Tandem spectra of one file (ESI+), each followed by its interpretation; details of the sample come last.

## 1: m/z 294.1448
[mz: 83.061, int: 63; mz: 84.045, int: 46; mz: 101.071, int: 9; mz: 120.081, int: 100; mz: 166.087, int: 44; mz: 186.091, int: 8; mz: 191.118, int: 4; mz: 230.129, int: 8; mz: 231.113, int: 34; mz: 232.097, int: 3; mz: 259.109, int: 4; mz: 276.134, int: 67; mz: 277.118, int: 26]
Tentatively Gln-Phe, NC(=O)CCC(N)C(=O)NC(Cc1ccccc1)C(=O)O or a related isomer (C14H19N3O4, [M+H]+). Likely class: Carboxylic acids and derivatives. Estimated probability 0.70. RT = 6.1 min.
Structure candidates for C14H19N3O4 [M+H]+, most likely first: Gln-Phe, NC(=O)CCC(N)C(=O)NC(Cc1ccccc1)C(=O)O 0.70; none of these 0.30

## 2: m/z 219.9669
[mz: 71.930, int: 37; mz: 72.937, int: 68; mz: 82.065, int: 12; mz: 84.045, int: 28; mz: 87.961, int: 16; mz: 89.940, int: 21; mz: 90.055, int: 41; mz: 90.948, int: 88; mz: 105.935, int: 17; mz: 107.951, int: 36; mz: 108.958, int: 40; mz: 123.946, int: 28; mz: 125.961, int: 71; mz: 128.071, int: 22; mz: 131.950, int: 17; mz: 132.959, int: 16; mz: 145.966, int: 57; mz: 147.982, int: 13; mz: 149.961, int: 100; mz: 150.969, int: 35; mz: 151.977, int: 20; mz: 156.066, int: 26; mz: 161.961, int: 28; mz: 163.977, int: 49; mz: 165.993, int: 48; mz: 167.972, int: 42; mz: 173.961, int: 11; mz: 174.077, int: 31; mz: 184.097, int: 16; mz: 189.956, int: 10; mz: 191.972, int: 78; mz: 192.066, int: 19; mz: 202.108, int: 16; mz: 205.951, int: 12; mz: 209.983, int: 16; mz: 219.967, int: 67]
Likely inorganic or metal-containing ion. Estimated probability 0.80. RT = 5.6 min

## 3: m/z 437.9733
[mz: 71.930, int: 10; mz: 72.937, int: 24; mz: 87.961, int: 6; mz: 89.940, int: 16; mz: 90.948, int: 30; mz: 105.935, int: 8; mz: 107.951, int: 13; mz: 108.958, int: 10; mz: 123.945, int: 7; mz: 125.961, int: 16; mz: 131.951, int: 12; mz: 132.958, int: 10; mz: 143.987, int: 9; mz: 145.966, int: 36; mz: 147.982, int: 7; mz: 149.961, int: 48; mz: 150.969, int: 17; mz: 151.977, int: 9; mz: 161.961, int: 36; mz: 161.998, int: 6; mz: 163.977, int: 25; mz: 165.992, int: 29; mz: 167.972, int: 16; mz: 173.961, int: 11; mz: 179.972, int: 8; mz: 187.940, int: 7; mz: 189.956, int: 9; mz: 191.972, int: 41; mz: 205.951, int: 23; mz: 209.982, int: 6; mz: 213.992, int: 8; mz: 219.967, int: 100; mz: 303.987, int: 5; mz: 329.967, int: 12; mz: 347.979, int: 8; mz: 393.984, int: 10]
Likely inorganic or metal-containing ion. Estimated probability 0.80. RT = 5.6 min

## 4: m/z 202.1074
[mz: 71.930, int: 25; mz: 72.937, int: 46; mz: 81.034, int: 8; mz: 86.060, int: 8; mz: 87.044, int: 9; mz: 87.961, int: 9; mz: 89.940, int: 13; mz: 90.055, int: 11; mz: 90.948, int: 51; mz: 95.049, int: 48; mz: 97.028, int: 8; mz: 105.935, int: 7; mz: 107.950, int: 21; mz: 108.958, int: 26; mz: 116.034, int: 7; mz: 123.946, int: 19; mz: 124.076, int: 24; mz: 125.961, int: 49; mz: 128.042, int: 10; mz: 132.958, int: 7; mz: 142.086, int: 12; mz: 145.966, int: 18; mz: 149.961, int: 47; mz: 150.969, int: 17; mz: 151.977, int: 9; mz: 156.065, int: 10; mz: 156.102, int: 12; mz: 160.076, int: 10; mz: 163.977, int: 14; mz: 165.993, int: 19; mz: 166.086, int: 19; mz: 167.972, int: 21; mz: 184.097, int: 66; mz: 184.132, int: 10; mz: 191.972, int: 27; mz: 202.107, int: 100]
Tentative composition C9H16NO4+. Much of the strong signal is not assigned to this ion. RT = 6.0 min

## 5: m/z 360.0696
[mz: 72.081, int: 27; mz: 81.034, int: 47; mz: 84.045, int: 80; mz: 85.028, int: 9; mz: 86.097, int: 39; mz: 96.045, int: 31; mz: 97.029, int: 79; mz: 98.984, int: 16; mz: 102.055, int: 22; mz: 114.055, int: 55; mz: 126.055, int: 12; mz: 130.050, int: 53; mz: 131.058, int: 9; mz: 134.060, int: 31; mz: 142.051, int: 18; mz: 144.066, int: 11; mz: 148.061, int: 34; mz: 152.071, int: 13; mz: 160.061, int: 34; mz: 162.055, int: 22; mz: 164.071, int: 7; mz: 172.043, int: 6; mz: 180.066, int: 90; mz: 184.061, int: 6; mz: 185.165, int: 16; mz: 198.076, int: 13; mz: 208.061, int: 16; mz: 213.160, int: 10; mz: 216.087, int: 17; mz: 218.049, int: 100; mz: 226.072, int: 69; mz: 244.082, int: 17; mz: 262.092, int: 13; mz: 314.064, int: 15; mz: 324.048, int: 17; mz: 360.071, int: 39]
Likely formula C10H18NO11P ([M+H]+, ion C10H19NO11P+). Estimated probability 0.73. RT = 5.8 min.
Structure candidates for C10H18NO11P [M+H]+, most likely first: O=C(O)CCC(NCC(=O)C(O)C(O)COP(=O)(O)O)C(=O)O (in silico) 0.11; NC(CCC(=O)O)C(=O)C(=O)C(O)C(O)C(O)COP(=O)(O)O 0.03; none of these 0.86

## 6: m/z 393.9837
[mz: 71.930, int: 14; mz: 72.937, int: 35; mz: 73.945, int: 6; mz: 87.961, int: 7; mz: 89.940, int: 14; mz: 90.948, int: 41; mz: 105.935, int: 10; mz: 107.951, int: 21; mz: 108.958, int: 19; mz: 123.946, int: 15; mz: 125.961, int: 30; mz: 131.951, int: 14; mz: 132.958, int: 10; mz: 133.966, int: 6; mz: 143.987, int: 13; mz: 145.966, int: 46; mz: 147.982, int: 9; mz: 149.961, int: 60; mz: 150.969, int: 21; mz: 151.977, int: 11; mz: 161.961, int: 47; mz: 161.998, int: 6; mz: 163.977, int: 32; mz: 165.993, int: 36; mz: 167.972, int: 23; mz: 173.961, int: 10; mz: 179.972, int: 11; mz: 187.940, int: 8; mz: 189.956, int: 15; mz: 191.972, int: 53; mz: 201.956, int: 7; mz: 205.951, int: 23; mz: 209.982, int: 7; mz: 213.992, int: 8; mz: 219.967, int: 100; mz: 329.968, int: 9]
Likely inorganic or metal-containing ion. Estimated probability 0.80. RT = 5.7 min

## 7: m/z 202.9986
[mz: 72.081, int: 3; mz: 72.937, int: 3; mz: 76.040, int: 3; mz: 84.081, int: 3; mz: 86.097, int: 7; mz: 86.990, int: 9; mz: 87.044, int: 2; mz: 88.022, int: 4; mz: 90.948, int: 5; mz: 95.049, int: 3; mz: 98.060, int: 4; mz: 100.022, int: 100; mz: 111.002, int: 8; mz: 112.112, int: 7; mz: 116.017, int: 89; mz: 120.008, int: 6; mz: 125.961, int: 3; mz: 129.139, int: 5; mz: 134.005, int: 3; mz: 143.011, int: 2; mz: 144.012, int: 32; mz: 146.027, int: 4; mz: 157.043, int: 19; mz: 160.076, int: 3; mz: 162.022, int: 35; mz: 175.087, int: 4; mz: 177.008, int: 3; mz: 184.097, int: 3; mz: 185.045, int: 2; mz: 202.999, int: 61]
Unassigned. RT = 5.8 min

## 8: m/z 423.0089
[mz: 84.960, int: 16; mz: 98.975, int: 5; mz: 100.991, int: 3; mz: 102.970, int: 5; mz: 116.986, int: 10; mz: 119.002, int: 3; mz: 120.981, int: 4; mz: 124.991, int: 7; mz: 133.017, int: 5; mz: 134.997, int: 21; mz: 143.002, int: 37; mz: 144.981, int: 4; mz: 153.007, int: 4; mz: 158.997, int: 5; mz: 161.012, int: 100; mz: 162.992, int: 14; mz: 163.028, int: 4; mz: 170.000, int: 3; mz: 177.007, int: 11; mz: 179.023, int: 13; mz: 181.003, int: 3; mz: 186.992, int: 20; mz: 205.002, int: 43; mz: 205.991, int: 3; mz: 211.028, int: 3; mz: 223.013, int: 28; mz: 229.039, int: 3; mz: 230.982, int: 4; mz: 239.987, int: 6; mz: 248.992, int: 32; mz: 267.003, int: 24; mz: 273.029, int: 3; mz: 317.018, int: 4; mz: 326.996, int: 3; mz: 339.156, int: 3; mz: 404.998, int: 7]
Likely metal adduct ion. Estimated probability 0.62. RT = 5.7 min

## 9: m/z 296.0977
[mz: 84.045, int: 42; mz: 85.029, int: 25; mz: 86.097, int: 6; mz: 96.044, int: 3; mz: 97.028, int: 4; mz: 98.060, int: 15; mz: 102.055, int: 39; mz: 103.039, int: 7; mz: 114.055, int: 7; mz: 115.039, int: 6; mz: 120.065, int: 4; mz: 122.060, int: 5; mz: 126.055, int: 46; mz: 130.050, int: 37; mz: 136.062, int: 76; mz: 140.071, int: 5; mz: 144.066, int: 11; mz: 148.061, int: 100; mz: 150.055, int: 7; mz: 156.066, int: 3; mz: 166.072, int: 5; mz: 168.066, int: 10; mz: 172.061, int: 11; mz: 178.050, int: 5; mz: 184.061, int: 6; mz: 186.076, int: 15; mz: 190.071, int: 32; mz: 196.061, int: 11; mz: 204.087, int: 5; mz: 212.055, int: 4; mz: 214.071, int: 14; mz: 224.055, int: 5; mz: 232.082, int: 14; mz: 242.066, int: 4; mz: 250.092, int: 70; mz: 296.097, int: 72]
Likely formula C10H17NO9 ([M+H]+, ion C10H18NO9+). Likely class: Carboxylic acids and derivatives. Estimated probability 0.74. RT = 5.7 min.
Structure candidates for C10H17NO9 [M+H]+, most likely first: O=C(O)CCC(NCC(O)C(O)C(O)C(=O)O)C(=O)O (in silico) 0.17; none of these 0.83

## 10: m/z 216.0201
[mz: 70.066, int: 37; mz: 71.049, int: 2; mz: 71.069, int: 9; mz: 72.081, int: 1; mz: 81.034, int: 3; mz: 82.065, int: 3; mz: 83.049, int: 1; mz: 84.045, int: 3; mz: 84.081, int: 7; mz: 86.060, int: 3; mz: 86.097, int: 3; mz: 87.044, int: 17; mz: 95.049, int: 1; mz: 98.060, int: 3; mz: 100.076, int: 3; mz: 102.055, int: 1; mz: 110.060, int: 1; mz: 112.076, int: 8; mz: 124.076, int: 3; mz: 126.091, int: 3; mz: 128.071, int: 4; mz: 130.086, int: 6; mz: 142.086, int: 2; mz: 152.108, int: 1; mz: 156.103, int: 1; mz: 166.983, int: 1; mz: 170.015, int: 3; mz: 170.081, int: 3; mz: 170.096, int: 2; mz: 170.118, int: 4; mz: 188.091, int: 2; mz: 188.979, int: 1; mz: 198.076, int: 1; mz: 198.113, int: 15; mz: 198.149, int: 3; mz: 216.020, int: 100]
No confident match or formula. RT = 5.7 min

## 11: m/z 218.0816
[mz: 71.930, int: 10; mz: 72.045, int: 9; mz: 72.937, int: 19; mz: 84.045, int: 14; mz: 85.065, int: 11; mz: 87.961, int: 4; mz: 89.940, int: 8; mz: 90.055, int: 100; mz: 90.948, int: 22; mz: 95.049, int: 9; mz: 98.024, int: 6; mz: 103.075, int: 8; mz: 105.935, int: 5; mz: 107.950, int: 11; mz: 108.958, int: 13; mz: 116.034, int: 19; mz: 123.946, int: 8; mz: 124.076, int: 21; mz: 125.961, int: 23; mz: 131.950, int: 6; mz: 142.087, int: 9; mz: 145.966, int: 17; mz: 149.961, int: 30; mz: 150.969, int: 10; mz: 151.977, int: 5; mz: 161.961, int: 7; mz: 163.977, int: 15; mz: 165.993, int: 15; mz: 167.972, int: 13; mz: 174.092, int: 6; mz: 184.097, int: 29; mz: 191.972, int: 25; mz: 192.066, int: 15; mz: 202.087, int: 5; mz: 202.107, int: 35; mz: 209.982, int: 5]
Low-mass fragments fit 124.076 C7H10NO+, 85.065 C5H9O+, 84.045 C4H6NO+. RT = 5.9 min

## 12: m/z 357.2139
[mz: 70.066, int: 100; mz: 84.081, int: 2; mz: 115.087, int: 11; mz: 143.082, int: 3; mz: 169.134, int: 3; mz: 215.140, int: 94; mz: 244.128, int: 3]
Tentatively CC(N)C(=O)NC(C)C(=O)N1CCCC1C(=O)NC(C(=O)O)C(C)C or a related isomer (C16H28N4O5, [M+H]+). Likely class: Polypeptides. Estimated probability 0.68. RT = 5.7 min.
Structure candidates for C16H28N4O5 [M+H]+, most likely first: CC(N)C(=O)NC(C)C(=O)N1CCCC1C(=O)NC(C(=O)O)C(C)C 0.68; none of these 0.32

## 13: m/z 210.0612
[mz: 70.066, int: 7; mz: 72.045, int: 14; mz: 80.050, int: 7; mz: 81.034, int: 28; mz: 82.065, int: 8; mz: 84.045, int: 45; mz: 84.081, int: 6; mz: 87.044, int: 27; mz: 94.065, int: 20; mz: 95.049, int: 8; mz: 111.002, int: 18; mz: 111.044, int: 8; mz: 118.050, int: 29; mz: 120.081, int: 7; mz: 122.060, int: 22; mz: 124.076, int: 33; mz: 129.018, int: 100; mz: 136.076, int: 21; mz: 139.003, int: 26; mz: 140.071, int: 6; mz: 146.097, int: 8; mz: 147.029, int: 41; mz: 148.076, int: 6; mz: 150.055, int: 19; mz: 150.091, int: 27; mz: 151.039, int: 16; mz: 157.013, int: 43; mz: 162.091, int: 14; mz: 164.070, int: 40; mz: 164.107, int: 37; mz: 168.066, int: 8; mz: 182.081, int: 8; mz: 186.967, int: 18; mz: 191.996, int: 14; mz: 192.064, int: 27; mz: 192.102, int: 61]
The ion is C6H12NO7+. RT = 5.7 min

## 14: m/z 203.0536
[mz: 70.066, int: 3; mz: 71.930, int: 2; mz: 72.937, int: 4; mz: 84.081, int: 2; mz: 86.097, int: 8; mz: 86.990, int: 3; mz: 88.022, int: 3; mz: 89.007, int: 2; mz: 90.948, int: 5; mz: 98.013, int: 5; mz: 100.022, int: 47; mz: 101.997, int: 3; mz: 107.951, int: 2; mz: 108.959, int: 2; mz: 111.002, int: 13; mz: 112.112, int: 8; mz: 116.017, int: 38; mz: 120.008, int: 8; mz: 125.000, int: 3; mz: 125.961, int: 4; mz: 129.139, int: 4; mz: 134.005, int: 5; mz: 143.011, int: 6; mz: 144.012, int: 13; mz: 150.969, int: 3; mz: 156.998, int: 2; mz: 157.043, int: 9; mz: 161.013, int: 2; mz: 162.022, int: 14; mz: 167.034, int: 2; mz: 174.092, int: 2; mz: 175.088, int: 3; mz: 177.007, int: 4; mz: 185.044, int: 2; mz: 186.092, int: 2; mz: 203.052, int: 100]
No confident match or formula. RT = 5.7 min

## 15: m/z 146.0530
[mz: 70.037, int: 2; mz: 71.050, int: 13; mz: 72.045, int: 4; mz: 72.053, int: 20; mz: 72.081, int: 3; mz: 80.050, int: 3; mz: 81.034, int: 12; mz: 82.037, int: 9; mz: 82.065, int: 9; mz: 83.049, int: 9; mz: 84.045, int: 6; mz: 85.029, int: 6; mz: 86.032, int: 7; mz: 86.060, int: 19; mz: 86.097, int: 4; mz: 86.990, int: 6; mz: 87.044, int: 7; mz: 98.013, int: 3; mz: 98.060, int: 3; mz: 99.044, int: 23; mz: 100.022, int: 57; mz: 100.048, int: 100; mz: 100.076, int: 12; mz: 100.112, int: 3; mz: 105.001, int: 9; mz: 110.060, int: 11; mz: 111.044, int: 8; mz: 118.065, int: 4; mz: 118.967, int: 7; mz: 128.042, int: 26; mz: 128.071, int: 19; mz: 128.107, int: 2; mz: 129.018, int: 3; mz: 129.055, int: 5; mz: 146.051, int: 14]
The ion is C6H9O4+. What was isolated is the M+1 isotope of that ion. RT = 5.7 min

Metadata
Organism or sample type: Solanum lycopersicum
Mass spectrometer: Q Exactive
Run details: material: Skin; method: Scherzo column, positive ESI, Q Exactive; extract: methanol-water (1:1)
Dataset: Tomato Endophyte Positive Mode
